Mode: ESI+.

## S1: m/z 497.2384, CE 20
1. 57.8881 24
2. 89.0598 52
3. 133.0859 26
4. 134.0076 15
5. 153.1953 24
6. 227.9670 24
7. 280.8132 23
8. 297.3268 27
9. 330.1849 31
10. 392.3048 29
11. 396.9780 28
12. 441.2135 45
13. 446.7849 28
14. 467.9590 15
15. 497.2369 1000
Ion formula probably C20H42KO11+. Another ion of the same compound would help confirm this.

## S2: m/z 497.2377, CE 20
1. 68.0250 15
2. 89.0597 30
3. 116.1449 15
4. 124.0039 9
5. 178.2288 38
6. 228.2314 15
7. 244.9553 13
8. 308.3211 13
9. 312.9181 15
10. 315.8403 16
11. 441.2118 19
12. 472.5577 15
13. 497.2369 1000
Ion formula probably C20H42KO11+. Another ion of the same compound would help confirm this.

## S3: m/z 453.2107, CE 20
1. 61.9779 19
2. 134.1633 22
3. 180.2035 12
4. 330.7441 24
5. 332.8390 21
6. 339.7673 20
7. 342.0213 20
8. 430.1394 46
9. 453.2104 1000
Ion formula probably C18H38KO10+. Another ion of the same compound would help confirm this.

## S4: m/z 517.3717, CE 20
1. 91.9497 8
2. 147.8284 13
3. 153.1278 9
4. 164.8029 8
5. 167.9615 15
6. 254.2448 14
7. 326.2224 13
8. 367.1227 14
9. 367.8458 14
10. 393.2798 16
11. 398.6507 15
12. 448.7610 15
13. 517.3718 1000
Ion formula probably C26H54NaO8+. Another ion of the same compound would help confirm this.

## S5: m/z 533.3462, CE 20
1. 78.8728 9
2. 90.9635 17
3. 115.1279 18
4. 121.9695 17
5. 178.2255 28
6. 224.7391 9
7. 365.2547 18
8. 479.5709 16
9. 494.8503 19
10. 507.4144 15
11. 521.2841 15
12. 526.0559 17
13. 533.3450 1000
Ion formula probably C26H54KO8+. Another ion of the same compound would help confirm this.

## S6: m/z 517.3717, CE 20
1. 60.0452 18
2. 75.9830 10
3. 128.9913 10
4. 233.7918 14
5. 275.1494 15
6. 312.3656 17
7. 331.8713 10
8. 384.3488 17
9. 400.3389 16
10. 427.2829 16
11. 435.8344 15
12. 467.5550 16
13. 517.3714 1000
Ion formula probably C26H54NaO8+. Another ion of the same compound would help confirm this.

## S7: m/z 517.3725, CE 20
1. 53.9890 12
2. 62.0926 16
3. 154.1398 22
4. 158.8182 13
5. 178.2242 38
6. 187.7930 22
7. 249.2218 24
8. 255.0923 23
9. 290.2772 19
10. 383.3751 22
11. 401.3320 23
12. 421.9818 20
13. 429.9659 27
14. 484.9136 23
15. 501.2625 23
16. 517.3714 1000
Ion formula probably C26H54NaO8+. Another ion of the same compound would help confirm this.

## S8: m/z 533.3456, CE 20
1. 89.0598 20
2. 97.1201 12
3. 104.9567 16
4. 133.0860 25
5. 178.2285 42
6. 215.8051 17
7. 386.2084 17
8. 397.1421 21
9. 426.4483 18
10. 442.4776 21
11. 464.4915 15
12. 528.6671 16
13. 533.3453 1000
Ion formula probably C26H54KO8+. Another ion of the same compound would help confirm this.

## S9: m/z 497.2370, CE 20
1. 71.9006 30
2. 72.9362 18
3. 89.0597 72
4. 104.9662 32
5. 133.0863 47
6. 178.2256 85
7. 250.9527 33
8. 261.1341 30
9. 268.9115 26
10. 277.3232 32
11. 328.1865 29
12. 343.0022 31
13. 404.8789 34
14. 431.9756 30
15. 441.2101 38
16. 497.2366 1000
Ion formula C20H42KO11+; adduct and structure open. Another ion of the same compound would help confirm this.

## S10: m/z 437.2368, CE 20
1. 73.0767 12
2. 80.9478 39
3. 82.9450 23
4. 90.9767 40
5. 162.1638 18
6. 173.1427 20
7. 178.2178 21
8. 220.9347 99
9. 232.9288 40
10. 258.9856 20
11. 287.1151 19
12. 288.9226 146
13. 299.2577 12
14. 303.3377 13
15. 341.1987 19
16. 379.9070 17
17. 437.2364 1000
Ion formula probably C18H38NaO10+. Another ion of the same compound would help confirm this.

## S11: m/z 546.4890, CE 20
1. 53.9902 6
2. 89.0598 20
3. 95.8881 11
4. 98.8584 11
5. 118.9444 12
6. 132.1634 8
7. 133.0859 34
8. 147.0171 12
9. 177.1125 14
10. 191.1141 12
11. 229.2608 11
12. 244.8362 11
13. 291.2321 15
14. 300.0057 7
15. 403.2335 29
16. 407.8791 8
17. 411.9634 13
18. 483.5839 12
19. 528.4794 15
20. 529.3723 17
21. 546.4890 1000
Ion formula probably C35H64NO3+.

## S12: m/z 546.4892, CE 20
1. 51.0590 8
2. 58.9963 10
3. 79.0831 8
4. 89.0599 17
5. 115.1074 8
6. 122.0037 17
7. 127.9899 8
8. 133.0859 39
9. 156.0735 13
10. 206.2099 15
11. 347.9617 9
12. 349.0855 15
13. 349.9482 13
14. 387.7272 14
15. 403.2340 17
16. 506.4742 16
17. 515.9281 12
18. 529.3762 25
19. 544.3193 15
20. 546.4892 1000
By mass alone: 133.0859 C6H13O3+, 89.0599 C4H9O2+. Commonly read as 133.0859 (polyethylene glycol unit), 89.0599 (polyethylene glycol unit), though other structures fit. No formula scored well. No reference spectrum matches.

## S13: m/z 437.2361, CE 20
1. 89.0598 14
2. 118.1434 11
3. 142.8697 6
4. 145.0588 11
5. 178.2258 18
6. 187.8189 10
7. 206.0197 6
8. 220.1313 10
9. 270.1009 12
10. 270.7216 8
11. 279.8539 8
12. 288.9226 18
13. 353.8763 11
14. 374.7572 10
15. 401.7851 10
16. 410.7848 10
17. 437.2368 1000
Ion formula probably C18H38NaO10+. Another ion of the same compound would help confirm this.

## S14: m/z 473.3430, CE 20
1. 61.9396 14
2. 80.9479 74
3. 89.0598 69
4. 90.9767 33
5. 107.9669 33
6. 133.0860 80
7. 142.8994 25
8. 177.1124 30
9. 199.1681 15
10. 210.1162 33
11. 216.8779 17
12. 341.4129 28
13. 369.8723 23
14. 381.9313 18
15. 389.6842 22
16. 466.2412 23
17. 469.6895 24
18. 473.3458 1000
By mass alone: 133.0860 C6H13O3+, 89.0598 C4H9O2+. Commonly read as 133.0860 (polyethylene glycol unit), 89.0598 (polyethylene glycol unit), though other structures fit. No formula scored well. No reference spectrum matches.

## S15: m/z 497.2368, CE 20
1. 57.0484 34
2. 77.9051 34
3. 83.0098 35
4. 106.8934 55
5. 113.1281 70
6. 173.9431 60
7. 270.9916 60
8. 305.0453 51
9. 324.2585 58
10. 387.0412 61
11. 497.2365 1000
Ion formula C20H42KO11+; adduct and structure open. Another ion of the same compound would help confirm this.

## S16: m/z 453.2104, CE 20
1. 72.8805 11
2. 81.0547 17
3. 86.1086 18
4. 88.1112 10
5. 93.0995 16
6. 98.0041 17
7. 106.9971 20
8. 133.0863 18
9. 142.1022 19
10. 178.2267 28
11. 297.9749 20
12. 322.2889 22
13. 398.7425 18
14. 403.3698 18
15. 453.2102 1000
Ion formula probably C18H38KO10+. Another ion of the same compound would help confirm this.

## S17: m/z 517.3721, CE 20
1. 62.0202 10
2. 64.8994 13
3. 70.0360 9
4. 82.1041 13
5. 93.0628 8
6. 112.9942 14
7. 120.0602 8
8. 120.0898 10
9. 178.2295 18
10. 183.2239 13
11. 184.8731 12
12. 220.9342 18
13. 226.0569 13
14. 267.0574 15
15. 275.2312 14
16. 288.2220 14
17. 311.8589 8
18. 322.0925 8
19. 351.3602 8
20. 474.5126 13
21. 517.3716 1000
Ion formula probably C26H54NaO8+. Another ion of the same compound would help confirm this.

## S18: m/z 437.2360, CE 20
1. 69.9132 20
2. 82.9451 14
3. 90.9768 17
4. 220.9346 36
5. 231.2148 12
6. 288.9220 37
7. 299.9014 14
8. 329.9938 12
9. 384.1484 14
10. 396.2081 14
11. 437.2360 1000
Ion formula probably C18H38NaO10+. Another ion of the same compound would help confirm this.

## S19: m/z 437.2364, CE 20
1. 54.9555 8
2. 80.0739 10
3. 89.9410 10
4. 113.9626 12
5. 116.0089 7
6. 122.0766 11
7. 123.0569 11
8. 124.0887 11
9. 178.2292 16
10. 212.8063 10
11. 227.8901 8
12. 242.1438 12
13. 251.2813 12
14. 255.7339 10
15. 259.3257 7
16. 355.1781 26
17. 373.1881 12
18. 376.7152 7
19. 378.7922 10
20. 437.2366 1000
Ion formula probably C18H38NaO10+. Another ion of the same compound would help confirm this.

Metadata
Source given for the study: Homo sapiens
Project: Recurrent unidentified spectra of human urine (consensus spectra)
